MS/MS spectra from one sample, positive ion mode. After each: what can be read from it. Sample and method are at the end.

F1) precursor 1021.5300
strong (>30%): 184.2101 441.3114 621.3504 347.1474 493.3196 492.3190 278.1226 [C7H16N7O5+]
medium (5-30%): 661.2324 [C23H35N9O14+•] 327.2716 [C23H35O+] 987.5191 387.1486 143.0816 [C6H11N2O2+] 968.4933 643.3454 241.0947 136.0846 184.1949 753.4272 396.2888 726.4183 341.1042 185.2115
Tentative composition C46H73N10O16+. RT 82 s.

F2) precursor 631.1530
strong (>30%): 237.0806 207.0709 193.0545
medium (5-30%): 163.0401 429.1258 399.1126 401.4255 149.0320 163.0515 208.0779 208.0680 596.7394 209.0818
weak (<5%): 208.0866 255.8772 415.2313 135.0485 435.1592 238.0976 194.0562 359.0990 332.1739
Ranked ion formulas (unconfirmed): C22H35N2O15S2+ (score 0.17, explains 84%). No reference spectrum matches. RT 269 s.

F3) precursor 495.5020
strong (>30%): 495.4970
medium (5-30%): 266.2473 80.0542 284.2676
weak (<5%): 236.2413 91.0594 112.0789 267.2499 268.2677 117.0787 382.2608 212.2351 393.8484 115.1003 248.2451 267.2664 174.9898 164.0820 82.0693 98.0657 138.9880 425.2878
No confident formula. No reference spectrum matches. RT 281 s.

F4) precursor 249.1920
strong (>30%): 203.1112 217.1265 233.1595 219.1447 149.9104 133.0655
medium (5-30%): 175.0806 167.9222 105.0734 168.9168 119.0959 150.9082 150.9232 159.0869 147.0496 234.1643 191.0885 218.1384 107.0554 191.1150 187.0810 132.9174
No confident formula. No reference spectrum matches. RT 293 s.

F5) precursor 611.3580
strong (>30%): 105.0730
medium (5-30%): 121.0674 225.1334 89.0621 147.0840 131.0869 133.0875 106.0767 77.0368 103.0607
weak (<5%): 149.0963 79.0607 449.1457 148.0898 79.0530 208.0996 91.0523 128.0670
Fragments with one fitting formula: 133.0875 C6H13O3+, 131.0869 C10H11+. No confident formula. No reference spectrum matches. RT 362 s.

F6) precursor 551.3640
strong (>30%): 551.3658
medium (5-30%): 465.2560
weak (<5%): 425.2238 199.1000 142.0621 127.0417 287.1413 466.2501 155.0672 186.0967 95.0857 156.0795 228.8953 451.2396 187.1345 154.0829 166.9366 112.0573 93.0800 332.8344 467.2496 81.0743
Fragments with one fitting formula: 142.0621 C5H8N3O2+, 95.0857 C7H11+. No confident formula. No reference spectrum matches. RT 404 s.

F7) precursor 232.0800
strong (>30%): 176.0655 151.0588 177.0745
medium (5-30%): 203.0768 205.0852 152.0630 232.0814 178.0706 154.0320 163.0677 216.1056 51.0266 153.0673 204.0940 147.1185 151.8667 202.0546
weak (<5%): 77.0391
Mass differences fit C6H6 to 154.0320. No confident formula. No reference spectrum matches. RT 586 s.

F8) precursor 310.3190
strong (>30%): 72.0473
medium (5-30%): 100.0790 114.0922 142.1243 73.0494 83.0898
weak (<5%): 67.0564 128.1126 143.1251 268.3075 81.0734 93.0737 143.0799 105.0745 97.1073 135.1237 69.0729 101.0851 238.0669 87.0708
No confident formula. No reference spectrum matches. RT 708 s.

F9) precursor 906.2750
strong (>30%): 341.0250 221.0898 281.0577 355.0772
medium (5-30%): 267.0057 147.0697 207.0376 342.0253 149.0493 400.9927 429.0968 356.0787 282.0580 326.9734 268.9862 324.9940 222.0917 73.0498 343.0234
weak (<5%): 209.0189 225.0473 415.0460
Reads as siloxane background ion. RT 1020 s.

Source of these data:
Organism: Bacillus velezensis and Rhizoctonia solani
Mass spectrometer: Xevo G2 Q-Tof
Preparation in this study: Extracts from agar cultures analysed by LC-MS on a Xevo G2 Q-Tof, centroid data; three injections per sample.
Treatment: co-culture with R. solani
Setting: co-culture zone, B. velezensis side
Study: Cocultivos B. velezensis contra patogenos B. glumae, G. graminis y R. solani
Tags: coculture
Repository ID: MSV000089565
